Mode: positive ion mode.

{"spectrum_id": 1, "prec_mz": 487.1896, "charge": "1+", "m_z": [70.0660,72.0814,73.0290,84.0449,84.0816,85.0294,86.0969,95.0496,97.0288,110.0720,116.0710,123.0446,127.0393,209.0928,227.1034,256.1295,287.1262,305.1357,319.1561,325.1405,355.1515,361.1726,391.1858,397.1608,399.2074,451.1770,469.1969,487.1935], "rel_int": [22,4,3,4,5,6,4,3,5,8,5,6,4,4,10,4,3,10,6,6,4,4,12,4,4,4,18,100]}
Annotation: Small ions: 127.0393 C6H7O3+, 123.0446 C7H7O2+, 116.0710 C5H10NO2+, 110.0720 C5H8N3+, 97.0288 C5H5O2+, 95.0496 C6H7O+, 86.0969 C5H12N+, 84.0816 C5H10N+, 84.0449 C4H6NO+, 73.0290 C3H5O2+, 72.0814 C4H10N+. Often a marker: 110.0720 (histidine immonium), 86.0969 (leucine or isoleucine immonium), 84.0816 (lysine or pipecolate immonium); isomers are possible. Observed at 5.4 min.

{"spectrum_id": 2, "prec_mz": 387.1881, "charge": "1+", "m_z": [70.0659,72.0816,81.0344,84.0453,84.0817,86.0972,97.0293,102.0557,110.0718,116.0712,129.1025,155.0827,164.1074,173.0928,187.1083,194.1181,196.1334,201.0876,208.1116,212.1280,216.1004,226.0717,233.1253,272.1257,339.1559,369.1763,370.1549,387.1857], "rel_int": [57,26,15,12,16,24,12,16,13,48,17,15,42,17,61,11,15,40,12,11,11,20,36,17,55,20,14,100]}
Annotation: Small ions: 173.0928 C7H13N2O3+, 164.1074 C10H14NO+, 155.0827 C7H11N2O2+, 129.1025 C6H13N2O+, 116.0712 C5H10NO2+, 110.0718 C5H8N3+, 102.0557 C4H8NO2+, 97.0293 C5H5O2+, 86.0972 C5H12N+, 84.0453 C4H6NO+, 81.0344 C5H5O+, 72.0816 C4H10N+, 70.0659 C4H8N+. Often a marker: 110.0718 (histidine immonium), 86.0972 (leucine or isoleucine immonium), 84.0453 (glutamate or glutamine fragment); isomers are possible. Candidate ion formulas, none certain: C16H27N4O7+ 0.10. Observed at 5.4 min.

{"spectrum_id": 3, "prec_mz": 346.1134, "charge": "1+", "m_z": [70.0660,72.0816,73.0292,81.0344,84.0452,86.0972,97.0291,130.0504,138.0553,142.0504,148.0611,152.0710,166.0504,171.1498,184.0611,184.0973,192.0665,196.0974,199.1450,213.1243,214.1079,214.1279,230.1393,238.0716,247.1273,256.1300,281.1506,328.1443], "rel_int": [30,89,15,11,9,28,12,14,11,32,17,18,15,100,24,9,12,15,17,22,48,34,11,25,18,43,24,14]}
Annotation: Neutral losses: C6H10O5 to 184.0611, C6H12O6 to 166.0504. Small ions: 152.0710 C8H10NO2+, 148.0611 C5H10NO4+, 142.0504 C6H8NO3+, 138.0553 C7H8NO2+, 130.0504 C5H8NO3+, 97.0291 C5H5O2+, 86.0972 C5H12N+, 84.0452 C4H6NO+, 81.0344 C5H5O+, 73.0292 C3H5O2+, 72.0816 C4H10N+, 70.0660 C4H8N+. Often a marker: 86.0972 (leucine or isoleucine immonium), 70.0660 (proline immonium); isomers are possible. Candidate ion formulas, none certain: C11H22N3NaO6P+ 0.19. Observed at 5.4 min.

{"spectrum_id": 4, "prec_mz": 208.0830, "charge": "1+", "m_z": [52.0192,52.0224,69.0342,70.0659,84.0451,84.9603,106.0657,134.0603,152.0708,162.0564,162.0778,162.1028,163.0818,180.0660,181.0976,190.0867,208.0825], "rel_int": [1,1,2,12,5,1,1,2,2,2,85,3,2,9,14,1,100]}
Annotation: Neutral losses: CH2O2 to 162.0778. Candidate ion formulas, none certain: C8H10N5O2+ 0.96. Top candidate: [M+H]+ of C8H9N5O2. If C8H10N5O2+: main product ions: 162.0778 C7H8N5+, 84.0451 C4H6NO+, 70.0659 C4H8N+. Observed at 5.4 min.

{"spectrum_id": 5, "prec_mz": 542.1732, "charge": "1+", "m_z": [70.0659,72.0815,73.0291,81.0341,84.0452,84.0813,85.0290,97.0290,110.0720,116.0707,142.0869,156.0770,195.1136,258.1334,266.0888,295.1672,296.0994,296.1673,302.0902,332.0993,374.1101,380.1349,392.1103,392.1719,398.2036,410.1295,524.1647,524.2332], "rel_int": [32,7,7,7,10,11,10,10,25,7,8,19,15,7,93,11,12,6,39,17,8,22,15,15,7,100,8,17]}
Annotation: Small ions: 156.0770 C6H10N3O2+, 142.0869 C7H12NO2+, 116.0707 C5H10NO2+, 110.0720 C5H8N3+, 97.0290 C5H5O2+, 85.0290 C4H5O2+, 84.0813 C5H10N+, 84.0452 C4H6NO+, 81.0341 C5H5O+, 73.0291 C3H5O2+, 72.0815 C4H10N+, 70.0659 C4H8N+. Often a marker: 110.0720 (histidine immonium), 70.0659 (proline immonium); isomers are possible. Observed at 5.4 min.

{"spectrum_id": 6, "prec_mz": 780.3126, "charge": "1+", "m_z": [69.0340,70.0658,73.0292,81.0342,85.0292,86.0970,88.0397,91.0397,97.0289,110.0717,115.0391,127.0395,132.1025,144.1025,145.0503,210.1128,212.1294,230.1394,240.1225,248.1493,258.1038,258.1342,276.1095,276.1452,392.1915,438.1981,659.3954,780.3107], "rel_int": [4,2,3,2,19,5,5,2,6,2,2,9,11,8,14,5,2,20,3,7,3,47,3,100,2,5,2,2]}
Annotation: C30H54NO22+; most likely C30H53NO22 as [M+H]+. No structure assigned. Confidence 0.87. Observed at 5.4 min.
Annotated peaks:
  780.3107 precursor
  438.1981 C18H32NO11+
  276.1452 C12H22NO6+
  258.1342 C12H20NO5+
  230.1394 C11H20NO4+
  210.1128 C11H16NO3+
  145.0503 C6H9O4+
  144.1025 C7H14NO2+
  132.1025 C6H14NO2+
  127.0395 C6H7O3+
  97.0289 C5H5O2+
  88.0397 C3H6NO2+
  86.0970 C5H12N+
  85.0292 C4H5O2+
  69.0340 C4H5O+

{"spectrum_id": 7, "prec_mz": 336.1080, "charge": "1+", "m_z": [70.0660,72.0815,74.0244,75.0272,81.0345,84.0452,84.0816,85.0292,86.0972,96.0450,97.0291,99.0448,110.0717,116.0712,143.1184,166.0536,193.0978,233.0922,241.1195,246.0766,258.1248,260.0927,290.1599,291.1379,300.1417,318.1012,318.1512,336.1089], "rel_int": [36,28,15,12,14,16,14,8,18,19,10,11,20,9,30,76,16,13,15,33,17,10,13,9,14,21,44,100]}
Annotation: Small ions: 143.1184 C7H15N2O+, 116.0712 C5H10NO2+, 110.0717 C5H8N3+, 99.0448 C5H7O2+, 97.0291 C5H5O2+, 96.0450 C5H6NO+, 86.0972 C5H12N+, 85.0292 C4H5O2+, 84.0816 C5H10N+, 84.0452 C4H6NO+, 74.0244 C2H4NO2+, 72.0815 C4H10N+, 70.0660 C4H8N+. Often a marker: 110.0717 (histidine immonium), 86.0972 (leucine or isoleucine immonium), 84.0816 (lysine or pipecolate immonium); isomers are possible. Observed at 5.4 min.

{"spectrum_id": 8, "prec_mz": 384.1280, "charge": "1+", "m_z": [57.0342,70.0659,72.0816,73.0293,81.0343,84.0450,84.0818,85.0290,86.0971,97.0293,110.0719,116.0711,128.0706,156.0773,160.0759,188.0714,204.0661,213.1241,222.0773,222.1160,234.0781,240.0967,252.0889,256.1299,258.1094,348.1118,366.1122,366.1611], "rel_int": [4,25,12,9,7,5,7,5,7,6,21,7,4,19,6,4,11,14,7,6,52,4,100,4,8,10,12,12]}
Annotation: Neutral losses: C6H12O6 to 204.0661. Small ions: 160.0759 C10H10NO+, 156.0773 C6H10N3O2+, 116.0711 C5H10NO2+, 110.0719 C5H8N3+, 97.0293 C5H5O2+, 86.0971 C5H12N+, 85.0290 C4H5O2+, 81.0343 C5H5O+, 73.0293 C3H5O2+, 72.0816 C4H10N+, 70.0659 C4H8N+. Often a marker: 110.0719 (histidine immonium), 70.0659 (proline immonium); isomers are possible. Observed at 5.4 min.

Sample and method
Source given for the study: cereal vinegar sediment (food)
MS platform: Q Exactive HF-X
Method: positive mode, HSS T3, Q Exactive HF-X
Extract: 80% methanol
Material: cereal vinegar sediment
Dataset: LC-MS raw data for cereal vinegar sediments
Keywords: cereal vinegar sediment, LC-MS
